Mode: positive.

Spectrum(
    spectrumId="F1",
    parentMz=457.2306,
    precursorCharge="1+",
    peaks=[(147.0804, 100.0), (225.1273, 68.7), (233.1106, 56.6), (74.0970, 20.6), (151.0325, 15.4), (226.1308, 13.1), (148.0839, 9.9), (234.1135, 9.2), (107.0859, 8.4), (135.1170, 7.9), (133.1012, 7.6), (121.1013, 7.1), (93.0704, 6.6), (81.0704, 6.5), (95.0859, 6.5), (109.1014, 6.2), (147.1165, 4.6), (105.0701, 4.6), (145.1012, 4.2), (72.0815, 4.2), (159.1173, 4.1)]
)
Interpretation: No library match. Ranked ion formulas (unconfirmed): C29H33N2OS+ (score 0.26, explains 75%). By mass alone: 147.0804 C10H11O+, 109.1014 C8H13+, 107.0859 C8H11+, 95.0859 C7H11+, 93.0704 C7H9+, 81.0704 C6H9+. Elutes at 8.0 min.

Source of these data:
Source given for the study: environmental samples
Mass spectrometer: Q Exactive HF
Preparation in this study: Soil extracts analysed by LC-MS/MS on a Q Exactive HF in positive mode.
Method: positive mode LC-MS/MS, Q Exactive HF
Setting: forest
Material: forest soil
Study: Tuebingen Forest Soil Meta-Metabolome
Keywords: Soil, Meta-Metabolome
